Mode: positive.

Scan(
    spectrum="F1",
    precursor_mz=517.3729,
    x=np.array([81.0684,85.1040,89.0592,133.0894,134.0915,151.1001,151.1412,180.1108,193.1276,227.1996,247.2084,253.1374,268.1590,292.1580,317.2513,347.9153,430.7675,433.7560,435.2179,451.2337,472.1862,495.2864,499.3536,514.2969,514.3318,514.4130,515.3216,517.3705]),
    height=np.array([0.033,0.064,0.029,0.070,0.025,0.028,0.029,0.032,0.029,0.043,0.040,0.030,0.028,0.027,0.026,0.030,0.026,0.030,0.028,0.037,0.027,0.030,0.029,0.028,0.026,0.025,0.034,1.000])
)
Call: Best ion formula, uncertain: C28H53O8+. This scan alone may not settle the call. Eluted at 395 s.

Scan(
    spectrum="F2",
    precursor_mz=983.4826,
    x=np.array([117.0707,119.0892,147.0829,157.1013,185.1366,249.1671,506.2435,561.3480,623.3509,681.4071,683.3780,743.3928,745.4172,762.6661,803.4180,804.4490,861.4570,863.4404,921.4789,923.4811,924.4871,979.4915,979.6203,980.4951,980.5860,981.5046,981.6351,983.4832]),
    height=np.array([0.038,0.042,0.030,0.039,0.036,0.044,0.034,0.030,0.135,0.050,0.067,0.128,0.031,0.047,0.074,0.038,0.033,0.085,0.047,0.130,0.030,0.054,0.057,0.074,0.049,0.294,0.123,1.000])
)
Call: Best ion formula, uncertain: C47H76NaO20+. Eluted at 396 s.

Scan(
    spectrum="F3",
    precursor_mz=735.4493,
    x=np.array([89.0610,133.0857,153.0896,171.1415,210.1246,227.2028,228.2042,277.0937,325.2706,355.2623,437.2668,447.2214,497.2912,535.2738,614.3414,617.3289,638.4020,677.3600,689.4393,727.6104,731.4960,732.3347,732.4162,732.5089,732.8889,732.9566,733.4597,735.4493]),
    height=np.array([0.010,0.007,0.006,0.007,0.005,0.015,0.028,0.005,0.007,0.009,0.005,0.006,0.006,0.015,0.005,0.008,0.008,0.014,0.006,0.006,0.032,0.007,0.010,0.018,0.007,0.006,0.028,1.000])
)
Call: Best ion formula, uncertain: C35H68NaO14+. This ion alone may not settle the call. Eluted at 396 s.

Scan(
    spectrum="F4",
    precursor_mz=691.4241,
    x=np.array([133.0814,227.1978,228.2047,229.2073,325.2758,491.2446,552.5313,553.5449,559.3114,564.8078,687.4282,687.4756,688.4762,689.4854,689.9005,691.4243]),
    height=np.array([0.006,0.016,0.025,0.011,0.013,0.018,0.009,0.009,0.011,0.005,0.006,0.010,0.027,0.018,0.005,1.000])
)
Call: Best ion formula, uncertain: C33H64NaO13+. This ion alone may not settle the call. Eluted at 397 s.

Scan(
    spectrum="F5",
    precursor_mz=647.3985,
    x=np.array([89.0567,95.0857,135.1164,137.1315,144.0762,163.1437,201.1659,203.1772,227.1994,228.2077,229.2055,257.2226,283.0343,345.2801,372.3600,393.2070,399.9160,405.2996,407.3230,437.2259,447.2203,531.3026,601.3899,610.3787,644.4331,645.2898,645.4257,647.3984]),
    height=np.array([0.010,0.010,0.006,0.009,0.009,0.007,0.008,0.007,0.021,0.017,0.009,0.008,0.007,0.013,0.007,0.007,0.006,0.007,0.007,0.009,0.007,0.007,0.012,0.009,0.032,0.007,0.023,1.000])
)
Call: Losses from the precursor: CH2O2 to 601.3899. Low-mass fragments fit 163.1437 C7H19N2O2+, 144.0762 C5H10N3O2+, 137.1315 C10H17+, 135.1164 C10H15+, 95.0857 C7H11+. Eluted at 398 s.

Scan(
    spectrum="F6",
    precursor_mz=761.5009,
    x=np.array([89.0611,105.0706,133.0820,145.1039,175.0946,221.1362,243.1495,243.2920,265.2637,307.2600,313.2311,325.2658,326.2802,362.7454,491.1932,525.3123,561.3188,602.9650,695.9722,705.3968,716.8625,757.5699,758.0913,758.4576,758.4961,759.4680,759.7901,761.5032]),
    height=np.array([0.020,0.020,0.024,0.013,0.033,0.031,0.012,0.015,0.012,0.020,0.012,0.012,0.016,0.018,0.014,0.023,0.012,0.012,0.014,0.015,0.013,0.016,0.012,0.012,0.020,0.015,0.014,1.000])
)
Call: Best ion formula, uncertain: C40H73O13+. This scan alone may not settle the call. Eluted at 399 s.

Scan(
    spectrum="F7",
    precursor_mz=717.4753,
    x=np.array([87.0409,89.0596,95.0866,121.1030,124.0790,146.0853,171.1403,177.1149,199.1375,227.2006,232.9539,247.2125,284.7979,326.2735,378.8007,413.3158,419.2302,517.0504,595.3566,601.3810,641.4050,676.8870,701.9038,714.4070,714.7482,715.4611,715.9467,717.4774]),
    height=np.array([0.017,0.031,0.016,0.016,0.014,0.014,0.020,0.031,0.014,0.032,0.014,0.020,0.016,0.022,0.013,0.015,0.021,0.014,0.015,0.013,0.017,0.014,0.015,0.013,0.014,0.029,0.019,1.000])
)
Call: Best ion formula, uncertain: C38H69O12+. This scan alone may not settle the call. Eluted at 400 s.

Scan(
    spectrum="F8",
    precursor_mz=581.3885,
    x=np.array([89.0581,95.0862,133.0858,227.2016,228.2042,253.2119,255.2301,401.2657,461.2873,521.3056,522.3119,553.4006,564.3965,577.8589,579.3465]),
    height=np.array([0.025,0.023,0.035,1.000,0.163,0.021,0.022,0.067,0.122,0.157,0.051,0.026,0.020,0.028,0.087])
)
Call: Best ion formula, uncertain: C29H57O11+. This scan alone may not settle the call. Eluted at 401 s.

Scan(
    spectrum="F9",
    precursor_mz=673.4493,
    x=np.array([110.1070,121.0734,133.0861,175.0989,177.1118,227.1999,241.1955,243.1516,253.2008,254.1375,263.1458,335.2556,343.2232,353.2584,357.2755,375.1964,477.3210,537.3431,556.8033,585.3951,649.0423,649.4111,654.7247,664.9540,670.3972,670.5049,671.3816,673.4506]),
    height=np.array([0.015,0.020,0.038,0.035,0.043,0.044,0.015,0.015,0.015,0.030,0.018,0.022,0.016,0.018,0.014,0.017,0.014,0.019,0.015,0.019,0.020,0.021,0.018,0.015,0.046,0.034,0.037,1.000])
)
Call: Best ion formula, uncertain: C36H65O11+. This scan alone may not settle the call. Eluted at 401 s.

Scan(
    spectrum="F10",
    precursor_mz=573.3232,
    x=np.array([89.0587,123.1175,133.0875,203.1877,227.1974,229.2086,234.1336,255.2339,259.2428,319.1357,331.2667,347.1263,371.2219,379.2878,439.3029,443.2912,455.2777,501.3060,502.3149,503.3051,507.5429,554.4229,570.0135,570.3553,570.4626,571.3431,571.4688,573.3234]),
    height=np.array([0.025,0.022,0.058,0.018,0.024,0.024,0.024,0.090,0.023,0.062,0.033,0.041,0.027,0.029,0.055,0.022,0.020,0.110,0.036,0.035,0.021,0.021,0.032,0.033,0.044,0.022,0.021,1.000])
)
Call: Low-mass fragments fit 123.1175 C9H15+, 89.0587 C4H9O2+. Possible markers: 89.0587 (polyethylene glycol unit). Eluted at 401 s.

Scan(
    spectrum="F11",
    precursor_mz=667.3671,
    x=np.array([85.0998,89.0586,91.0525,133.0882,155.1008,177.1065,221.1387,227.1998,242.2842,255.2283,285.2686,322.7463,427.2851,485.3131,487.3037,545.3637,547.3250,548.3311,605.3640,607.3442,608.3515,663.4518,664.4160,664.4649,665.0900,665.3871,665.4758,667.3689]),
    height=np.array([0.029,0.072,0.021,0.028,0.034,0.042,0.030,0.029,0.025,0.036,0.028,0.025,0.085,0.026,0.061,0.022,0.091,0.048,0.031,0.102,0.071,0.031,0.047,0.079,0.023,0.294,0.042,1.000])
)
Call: Losses from the precursor: C2H4O2 to 607.3442, C6H12O6 to 487.3037. Low-mass fragments fit 89.0586 C4H9O2+. Possible markers: 89.0586 (polyethylene glycol unit). Eluted at 403 s.

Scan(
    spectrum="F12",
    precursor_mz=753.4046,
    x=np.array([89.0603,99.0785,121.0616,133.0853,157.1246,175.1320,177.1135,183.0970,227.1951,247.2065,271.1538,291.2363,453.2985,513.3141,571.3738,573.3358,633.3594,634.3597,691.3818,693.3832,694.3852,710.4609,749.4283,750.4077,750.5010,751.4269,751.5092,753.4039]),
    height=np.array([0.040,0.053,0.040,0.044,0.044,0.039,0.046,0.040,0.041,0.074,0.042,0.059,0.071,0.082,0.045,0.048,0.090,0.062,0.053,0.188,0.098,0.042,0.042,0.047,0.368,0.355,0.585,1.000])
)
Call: Losses from the precursor: C2H4O2 to 693.3832. Low-mass fragments fit 89.0603 C4H9O2+. Eluted at 403 s.

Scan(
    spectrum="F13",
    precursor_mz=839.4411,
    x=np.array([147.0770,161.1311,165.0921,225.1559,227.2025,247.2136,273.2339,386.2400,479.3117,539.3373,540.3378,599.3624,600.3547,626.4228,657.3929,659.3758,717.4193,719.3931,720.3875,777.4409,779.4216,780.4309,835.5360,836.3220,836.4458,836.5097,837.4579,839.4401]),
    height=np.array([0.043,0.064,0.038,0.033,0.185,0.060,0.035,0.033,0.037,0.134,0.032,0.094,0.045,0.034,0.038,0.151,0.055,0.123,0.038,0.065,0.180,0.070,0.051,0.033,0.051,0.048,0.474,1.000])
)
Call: Best ion formula, uncertain: C41H68NaO16+. This scan alone may not settle the call. Eluted at 403 s.

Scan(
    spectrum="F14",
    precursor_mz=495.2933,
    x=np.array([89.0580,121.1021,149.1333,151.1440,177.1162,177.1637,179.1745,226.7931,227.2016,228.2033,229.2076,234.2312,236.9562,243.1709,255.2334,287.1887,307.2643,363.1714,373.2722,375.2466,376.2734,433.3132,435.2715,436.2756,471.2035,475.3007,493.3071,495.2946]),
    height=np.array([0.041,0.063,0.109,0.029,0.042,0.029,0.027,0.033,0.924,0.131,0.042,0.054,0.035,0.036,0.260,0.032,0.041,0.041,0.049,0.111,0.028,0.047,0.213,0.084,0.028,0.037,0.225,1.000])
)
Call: Best ion formula, uncertain: C25H44NaO8+. This scan alone may not settle the call. Eluted at 403 s.

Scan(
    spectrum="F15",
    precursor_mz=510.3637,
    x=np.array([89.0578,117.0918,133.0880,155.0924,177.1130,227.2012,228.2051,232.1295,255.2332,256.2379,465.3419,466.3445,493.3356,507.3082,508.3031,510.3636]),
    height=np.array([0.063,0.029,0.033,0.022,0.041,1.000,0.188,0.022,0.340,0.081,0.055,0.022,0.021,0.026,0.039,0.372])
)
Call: C25H52NO9+; most likely C25H48O9 as [M+NH4]+. No structure assigned. This scan alone may not settle the call. Eluted at 404 s.
Candidates for C25H48O9 [M+NH4]+, with the chance of each: CCCCCCCCCCCC(=O)OCCOCCOCCOCCOCCOCCC(=O)O, p=0.34; CCCCCCCCCCCC(=O)OCCOCCOCCOCCOCCOCC(=O)OC, p=0.12; none of these, p=0.54
Fragment ions: 510.3636 = C25H52NO9+ (precursor); 465.3419 = C24H49O8+ loss of CH3NO; 227.2012 = C14H27O2+

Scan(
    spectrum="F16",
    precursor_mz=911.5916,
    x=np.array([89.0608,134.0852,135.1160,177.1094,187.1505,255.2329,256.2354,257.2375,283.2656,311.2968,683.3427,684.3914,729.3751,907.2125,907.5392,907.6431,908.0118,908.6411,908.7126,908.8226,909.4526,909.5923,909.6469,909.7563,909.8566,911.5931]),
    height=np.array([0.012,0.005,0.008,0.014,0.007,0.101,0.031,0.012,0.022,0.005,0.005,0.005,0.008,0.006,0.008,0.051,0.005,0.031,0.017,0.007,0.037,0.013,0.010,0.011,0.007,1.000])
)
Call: Likely CCCCCCCCCCCCCC(=O)OCCOCCOCCOCCOCCOCCOCCOCCOCCOCCOCCOCCOCCOCCOCCO or a close isomer (C44H88O17, [M+Na]+). Eluted at 405 s.

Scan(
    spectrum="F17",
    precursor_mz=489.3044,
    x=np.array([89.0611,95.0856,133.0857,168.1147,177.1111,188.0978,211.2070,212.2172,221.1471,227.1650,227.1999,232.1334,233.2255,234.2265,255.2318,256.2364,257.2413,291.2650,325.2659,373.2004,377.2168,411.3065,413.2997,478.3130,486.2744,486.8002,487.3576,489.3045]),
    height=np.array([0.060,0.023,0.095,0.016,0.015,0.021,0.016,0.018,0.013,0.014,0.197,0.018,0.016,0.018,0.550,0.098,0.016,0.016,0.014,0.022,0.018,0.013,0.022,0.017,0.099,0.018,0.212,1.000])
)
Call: Best ion formula, uncertain: C25H45O9+. This spectrum alone may not be enough to confirm it. Eluted at 405 s.
Fragment ions: 489.3045 = C25H45O9+ (precursor); 373.2004 = C22H29O5+; 255.2318 = C16H31O2+; 227.1999 = C14H27O2+; 133.0857 = C6H13O3+; 95.0856 = C7H11+

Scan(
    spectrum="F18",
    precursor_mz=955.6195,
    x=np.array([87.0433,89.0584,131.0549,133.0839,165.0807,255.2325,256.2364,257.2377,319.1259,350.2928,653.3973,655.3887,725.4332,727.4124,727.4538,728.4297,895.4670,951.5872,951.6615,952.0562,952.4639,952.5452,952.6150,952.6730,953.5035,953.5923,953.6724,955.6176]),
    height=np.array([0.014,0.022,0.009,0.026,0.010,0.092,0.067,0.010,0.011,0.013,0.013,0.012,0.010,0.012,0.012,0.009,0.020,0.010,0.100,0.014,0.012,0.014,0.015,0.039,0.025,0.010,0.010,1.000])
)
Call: Ion formula C46H92NaO18+; adduct and structure open. This ion alone may not settle the call. Eluted at 405 s.

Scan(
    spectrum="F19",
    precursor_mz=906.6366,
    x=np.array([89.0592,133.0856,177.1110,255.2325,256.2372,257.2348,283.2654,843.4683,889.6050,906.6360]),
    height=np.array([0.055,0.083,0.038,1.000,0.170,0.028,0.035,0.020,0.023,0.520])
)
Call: Likely CCCCCCCCCCCCCC(=O)OCCOCCOCCOCCOCCOCCOCCOCCOCCOCCOCCOCCOCCOCCOCCO or a close isomer (C44H88O17, [M+NH4]+). Likely class: Fatty Acyls. Eluted at 406 s.
Candidates for C44H88O17 [M+NH4]+, with the chance of each: CCCCCCCCCCCCCC(=O)OCCOCCOCCOCCOCCOCCOCCOCCOCCOCCOCCOCCOCCOCCOCCO, p=0.77; none of these, p=0.23
Fragment ions: 906.6360 = C44H92NO17+ (precursor); 255.2325 = C16H31O2+; 133.0856 = C6H13O3+; 89.0592 = C4H9O2+

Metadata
Species: Homo sapiens
Instrument: maXis
Study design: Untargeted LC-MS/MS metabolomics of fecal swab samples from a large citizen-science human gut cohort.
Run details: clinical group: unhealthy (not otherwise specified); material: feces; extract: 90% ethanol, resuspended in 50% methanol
Title: AmericanGut3K dataset
